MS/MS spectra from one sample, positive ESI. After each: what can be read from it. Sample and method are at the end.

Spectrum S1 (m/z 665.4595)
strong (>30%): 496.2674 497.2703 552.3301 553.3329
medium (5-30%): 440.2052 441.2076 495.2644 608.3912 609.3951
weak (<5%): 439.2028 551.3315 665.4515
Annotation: Best ion formula, uncertain: C42H64O4P+. What was isolated is the M+2 isotope of that ion. Retention time: 59.5 min.

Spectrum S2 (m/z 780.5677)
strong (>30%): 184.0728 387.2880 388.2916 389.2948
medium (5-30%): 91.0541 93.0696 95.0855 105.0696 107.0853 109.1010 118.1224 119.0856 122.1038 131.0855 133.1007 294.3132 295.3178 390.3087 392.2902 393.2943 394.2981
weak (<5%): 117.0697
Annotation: By mass alone: 133.1007 C10H13+, 131.0855 C10H11+, 119.0856 C9H11+, 118.1224 C6H16NO+, 109.1010 C8H13+, 107.0853 C8H11+, 105.0696 C8H9+, 95.0855 C7H11+, 93.0696 C7H9+, 91.0541 C7H7+. Retention time: 59.6 min.

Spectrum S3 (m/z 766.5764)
strong (>30%): 184.0727 [C5H15NO4P+] 389.3038 [C25H41O3+]
medium (5-30%): 185.0763 186.0768 264.2682 [C18H34N+] 378.2754 [C19H41NO4P+] 625.5151 707.4960 [C41H72O7P+ (C3H9N lost)]
weak (<5%): 95.0848 102.1274 [C6H16N+] 146.9813 164.0073 187.0807 265.2705 280.2978 495.2430 603.5392 723.4871 766.5691 [C44H81NO7P+ precursor]
Annotation: Best ion formula, uncertain: C44H81NO7P+. Estimated probability 0.51. Retention time: 59.7 min.

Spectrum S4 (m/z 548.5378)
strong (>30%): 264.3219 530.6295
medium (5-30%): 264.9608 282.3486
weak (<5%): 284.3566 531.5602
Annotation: Likely inorganic or metal-containing ion. Estimated probability 0.80. Retention time: 59.8 min.

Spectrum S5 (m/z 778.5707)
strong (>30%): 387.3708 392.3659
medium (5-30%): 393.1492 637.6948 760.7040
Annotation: Composition C45H81NO7P+; not identified further. Class: Glycerophospholipids. A better scan would help confirm this. Estimated probability 0.97. Retention time: 59.8 min.

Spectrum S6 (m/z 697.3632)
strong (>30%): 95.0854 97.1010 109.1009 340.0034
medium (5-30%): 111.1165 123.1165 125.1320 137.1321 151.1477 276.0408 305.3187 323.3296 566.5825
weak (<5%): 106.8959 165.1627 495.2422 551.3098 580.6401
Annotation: By mass alone: 151.1477 C11H19+, 137.1321 C10H17+, 125.1320 C9H17+, 123.1165 C9H15+, 111.1165 C8H15+, 109.1009 C8H13+, 97.1010 C7H13+, 95.0854 C7H11+. Retention time: 60.2 min.

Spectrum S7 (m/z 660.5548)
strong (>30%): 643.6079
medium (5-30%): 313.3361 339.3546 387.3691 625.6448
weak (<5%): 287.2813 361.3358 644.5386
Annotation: Likely inorganic or metal-containing ion. Estimated probability 0.80. Retention time: 60.3 min.

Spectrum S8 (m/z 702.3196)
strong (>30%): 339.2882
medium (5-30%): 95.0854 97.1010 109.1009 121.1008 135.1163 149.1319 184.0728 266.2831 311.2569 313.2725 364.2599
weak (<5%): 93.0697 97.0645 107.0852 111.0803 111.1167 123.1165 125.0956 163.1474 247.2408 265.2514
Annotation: By mass alone: 149.1319 C11H17+, 135.1163 C10H15+, 121.1008 C9H13+, 109.1009 C8H13+, 97.1010 C7H13+, 95.0854 C7H11+. Retention time: 60.3 min.

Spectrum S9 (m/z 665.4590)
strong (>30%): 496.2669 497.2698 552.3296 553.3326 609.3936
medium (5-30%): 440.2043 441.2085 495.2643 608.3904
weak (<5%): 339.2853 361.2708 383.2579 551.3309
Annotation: Best ion formula, uncertain: C42H64O4P+. What was isolated is the M+2 isotope of that ion. Retention time: 60.6 min.

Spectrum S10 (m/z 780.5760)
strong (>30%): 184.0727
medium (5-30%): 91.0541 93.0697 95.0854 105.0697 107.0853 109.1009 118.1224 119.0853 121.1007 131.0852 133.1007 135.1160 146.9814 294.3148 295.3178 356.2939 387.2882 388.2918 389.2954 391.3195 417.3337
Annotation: By mass alone: 135.1160 C10H15+, 133.1007 C10H13+, 131.0852 C10H11+, 121.1007 C9H13+, 119.0853 C9H11+, 118.1224 C6H16NO+, 109.1009 C8H13+, 107.0853 C8H11+, 105.0697 C8H9+, 95.0854 C7H11+, 93.0697 C7H9+, 91.0541 C7H7+. Retention time: 60.6 min.

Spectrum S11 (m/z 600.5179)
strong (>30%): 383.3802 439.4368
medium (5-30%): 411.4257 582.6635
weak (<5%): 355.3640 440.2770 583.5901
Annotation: Composition C35H70NO6+; not identified further. A better scan would help confirm this. Some main peaks are unassigned, so the spectrum may be mixed. Retention time: 60.7 min.

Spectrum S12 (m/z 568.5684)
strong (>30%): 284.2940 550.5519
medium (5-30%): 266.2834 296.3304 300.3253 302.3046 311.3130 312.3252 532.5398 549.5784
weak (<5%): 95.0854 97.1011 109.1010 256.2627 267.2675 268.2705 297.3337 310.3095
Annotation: Likely inorganic or metal-containing ion. A better scan would help confirm this. Estimated probability 0.72. Retention time: 60.8 min.

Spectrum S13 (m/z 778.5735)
strong (>30%): 387.3599 [C27H47O+] 392.3391
medium (5-30%): 264.3151 420.3918 598.6868 616.6816 637.6781 760.6997
weak (<5%): 184.0399 359.2996 393.2599 600.7704
Annotation: Best ion formula, uncertain: C45H81NO7P+. Estimated probability 0.50. Retention time: 60.9 min.

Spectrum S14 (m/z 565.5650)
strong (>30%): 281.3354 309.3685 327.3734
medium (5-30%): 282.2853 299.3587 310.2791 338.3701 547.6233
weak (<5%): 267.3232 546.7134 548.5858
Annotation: Composition C36H73N2O2+; not identified further. A better scan would help confirm this. Some main peaks are unassigned, so the spectrum may be mixed. Retention time: 61.0 min.

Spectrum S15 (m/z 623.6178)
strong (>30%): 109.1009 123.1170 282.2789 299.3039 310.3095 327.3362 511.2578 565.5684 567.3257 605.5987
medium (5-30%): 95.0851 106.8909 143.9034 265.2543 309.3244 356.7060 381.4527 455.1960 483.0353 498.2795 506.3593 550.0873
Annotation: Likely inorganic or metal-containing ion. A better scan would help confirm this. Estimated probability 0.78. Retention time: 61.1 min.

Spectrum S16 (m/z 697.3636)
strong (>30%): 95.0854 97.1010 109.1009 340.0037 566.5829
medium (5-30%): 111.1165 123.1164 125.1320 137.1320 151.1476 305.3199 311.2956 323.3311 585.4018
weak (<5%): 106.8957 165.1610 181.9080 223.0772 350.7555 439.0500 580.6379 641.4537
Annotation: By mass alone: 151.1476 C11H19+, 137.1320 C10H17+, 125.1320 C9H17+, 123.1164 C9H15+, 111.1165 C8H15+, 109.1009 C8H13+, 97.1010 C7H13+, 95.0854 C7H11+. Retention time: 61.2 min.

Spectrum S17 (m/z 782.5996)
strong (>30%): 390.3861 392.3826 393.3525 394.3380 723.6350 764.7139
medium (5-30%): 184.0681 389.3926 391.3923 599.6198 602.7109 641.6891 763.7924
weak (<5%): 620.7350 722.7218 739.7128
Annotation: Best ion formula, uncertain: C45H83NO7P+. What was isolated is the M+2 isotope of that ion. Retention time: 61.4 min.

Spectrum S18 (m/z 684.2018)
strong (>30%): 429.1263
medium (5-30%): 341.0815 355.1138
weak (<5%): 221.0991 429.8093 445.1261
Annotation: Likely siloxane background ion. A better scan would help confirm this. Estimated probability 0.93. Retention time: 61.5 min.

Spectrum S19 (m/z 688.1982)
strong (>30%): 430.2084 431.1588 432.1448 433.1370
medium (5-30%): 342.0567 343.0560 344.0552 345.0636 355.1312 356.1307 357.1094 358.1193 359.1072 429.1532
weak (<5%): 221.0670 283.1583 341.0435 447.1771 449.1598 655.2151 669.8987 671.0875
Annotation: Candidate ion formulas, none certain: C29H39NO16P+ (95% of fragment height). Retention time: 61.6 min.

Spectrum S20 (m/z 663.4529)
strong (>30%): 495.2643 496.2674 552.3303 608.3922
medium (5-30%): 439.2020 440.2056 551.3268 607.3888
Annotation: Composition C42H64O4P+; not identified further. Some main peaks are unassigned, so the spectrum may be mixed. Retention time: 61.6 min.

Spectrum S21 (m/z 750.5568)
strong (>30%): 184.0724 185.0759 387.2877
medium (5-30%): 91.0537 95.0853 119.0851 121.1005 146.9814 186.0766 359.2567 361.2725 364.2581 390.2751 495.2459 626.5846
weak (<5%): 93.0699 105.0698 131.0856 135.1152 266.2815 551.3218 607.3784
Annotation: By mass alone: 121.1005 C9H13+, 119.0851 C9H11+, 95.0853 C7H11+, 91.0537 C7H7+. Retention time: 61.6 min.

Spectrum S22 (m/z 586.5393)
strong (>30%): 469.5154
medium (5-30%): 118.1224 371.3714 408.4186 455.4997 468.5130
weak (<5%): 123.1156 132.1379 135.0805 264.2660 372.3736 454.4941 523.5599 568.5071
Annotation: Best ion formula, uncertain: C35H72NO5+. A better scan would help confirm this. Retention time: 61.6 min.

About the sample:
Organism or sample type: Homo sapiens
MS platform: LTQ Orbitrap Velos
Method: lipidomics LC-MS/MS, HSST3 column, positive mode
Material: primary lung fibroblasts
Time: 0 h
Treatment: mock infection (control)
Title: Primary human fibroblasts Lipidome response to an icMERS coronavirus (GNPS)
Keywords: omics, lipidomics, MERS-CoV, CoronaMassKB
